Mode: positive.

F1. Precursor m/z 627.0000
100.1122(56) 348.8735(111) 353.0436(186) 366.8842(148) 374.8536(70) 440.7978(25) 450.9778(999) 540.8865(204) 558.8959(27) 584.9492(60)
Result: Likely inorganic or metal-containing ion. Confidence 0.80. Retention time: 89.7 min.

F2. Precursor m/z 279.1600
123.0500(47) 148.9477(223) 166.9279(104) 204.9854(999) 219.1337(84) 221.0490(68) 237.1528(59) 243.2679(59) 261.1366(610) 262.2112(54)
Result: Tentative composition C16H23O4+. This scan alone may not settle the call. Much of the strong signal is not assigned to this ion. Retention time: 88.7 min.

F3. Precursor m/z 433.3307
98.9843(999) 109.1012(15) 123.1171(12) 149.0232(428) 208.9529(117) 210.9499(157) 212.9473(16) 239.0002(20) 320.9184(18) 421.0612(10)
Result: Tentative composition C27H45O4+. Much of the strong signal is not assigned to this ion. Retention time: 89.4 min.

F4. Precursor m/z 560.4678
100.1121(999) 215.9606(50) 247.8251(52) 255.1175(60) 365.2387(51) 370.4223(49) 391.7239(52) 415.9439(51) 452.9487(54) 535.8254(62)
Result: Tentative composition C35H62NO4+. Confidence 0.66. Retention time: 88.9 min.
Fragment ions: m/z 100.1121 C6H14N+

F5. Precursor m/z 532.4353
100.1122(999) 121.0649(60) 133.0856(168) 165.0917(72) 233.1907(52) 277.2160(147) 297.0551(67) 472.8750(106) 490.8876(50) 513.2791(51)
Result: Tentative composition C33H58NO4+. This scan alone may not settle the call. Confidence 0.74. Retention time: 88.6 min.
Fragment ions: m/z 100.1122 C6H14N+ | m/z 121.0649 C8H9O+ | m/z 165.0917 C10H13O2+ | m/z 233.1907 C16H25O+ | m/z 277.2160 C18H29O2+

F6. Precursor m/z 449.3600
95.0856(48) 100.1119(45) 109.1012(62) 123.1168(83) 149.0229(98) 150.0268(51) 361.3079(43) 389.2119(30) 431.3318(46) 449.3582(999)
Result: Tentative composition C26H50NaO4+. Retention time: 89.1 min.

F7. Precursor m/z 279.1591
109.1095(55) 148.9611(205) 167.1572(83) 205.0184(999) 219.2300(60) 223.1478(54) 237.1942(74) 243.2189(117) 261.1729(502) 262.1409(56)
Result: Composition C16H23O4+; not identified further. This scan alone may not settle the call. Much of the strong signal is not assigned to this ion. Retention time: 89.9 min.

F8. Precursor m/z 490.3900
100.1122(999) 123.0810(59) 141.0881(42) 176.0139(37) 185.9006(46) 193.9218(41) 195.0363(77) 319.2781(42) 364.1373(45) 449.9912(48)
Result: Tentative composition C30H52NO4+. This scan alone may not settle the call. Confidence 0.81. Retention time: 89.6 min.
Fragment ions: m/z 100.1122 C6H14N+ | m/z 123.0810 C8H11O+

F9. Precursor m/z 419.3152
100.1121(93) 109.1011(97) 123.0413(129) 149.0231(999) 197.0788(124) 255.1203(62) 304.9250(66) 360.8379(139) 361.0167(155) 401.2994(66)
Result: [M+H]+ of C26H42O4; a weak lead is Diisononyl phthalate, CC(C)CCCCCCOC(=O)c1ccccc1C(=O)OCCCCCCC(C)C or something close to it. Confidence 0.55. Retention time: 88.0 min.
Possible structures for C26H42O4 [M+H]+ (probability): 50% Diisononyl phthalate, CC(C)CCCCCCOC(=O)c1ccccc1C(=O)OCCCCCCC(C)C | 50% something else
Fragment ions: m/z 109.1011 C8H13+ | m/z 149.0231 C8H5O3+

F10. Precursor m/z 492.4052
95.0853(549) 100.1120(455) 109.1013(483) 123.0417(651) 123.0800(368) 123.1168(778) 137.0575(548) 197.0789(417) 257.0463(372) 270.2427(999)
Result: Tentative composition C30H54NO4+. Retention time: 88.5 min.

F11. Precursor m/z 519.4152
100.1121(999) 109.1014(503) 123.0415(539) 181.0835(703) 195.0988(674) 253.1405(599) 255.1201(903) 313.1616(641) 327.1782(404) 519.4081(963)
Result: By mass alone: 109.1014 C8H13+, 100.1121 C6H14N+. Retention time: 88.8 min.

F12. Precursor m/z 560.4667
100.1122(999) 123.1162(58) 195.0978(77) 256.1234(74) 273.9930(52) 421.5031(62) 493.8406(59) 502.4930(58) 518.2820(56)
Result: Tentative composition C35H62NO4+. Confidence 0.80. Retention time: 90.0 min.
Fragment ions: m/z 100.1122 C6H14N+ | m/z 123.1162 C9H15+

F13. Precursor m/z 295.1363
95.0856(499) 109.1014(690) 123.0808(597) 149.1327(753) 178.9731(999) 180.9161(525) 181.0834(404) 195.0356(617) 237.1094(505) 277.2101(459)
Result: By mass alone: 149.1327 C11H17+, 123.0808 C8H11O+, 109.1014 C8H13+, 95.0856 C7H11+. Retention time: 89.0 min.

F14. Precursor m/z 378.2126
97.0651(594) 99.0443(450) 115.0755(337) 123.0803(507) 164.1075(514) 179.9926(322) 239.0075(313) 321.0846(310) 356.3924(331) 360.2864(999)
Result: Tentative composition C17H32NO8+. This spectrum alone may not be enough to confirm it. Retention time: 90.0 min.

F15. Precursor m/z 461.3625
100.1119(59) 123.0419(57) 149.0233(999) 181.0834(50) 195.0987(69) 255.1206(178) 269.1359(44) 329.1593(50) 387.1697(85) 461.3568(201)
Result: Likely formula C29H48O4 ([M+H]+, ion C29H49O4+). Likely class: Benzene and substituted derivatives. This scan alone may not settle the call. Confidence 0.86. Retention time: 89.0 min.
Possible structures for C29H48O4 [M+H]+ (probability): 13% 1-O-decyl 2-O-undecyl benzene-1,2-dicarboxylate, CCCCCCCCCCCOC(=O)c1ccccc1C(=O)OCCCCCCCCCC | 8% 2-henicosoxycarbonylbenzoic acid, CCCCCCCCCCCCCCCCCCCCCOC(=O)c1ccccc1C(=O)O | 79% something else
Fragment ions: m/z 149.0233 C8H5O3+

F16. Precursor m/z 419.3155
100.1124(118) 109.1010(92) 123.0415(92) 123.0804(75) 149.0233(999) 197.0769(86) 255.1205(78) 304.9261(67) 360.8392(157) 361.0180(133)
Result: [M+H]+ of C26H42O4; a weak lead is Diisononyl phthalate, CC(C)CCCCCCOC(=O)c1ccccc1C(=O)OCCCCCCC(C)C or something close to it. Confidence 0.55. Retention time: 89.1 min.
Possible structures for C26H42O4 [M+H]+ (probability): 50% Diisononyl phthalate, CC(C)CCCCCCOC(=O)c1ccccc1C(=O)OCCCCCCC(C)C | 50% something else
Fragment ions: m/z 109.1010 C8H13+ | m/z 123.0804 C8H11O+ | m/z 149.0233 C8H5O3+

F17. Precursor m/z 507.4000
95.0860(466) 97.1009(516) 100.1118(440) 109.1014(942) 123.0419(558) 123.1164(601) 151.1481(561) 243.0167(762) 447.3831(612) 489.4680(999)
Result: By mass alone: 151.1481 C11H19+, 123.1164 C9H15+, 109.1014 C8H13+, 100.1118 C6H14N+, 97.1009 C7H13+, 95.0860 C7H11+. Retention time: 89.5 min.

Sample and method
Organism: Mus musculus
MS platform: LTQ Orbitrap Velos
Study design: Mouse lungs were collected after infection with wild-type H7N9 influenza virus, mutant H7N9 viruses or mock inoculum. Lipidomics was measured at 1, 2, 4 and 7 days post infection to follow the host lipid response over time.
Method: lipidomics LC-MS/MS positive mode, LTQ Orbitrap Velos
Material: lung
Time: 1 days
Data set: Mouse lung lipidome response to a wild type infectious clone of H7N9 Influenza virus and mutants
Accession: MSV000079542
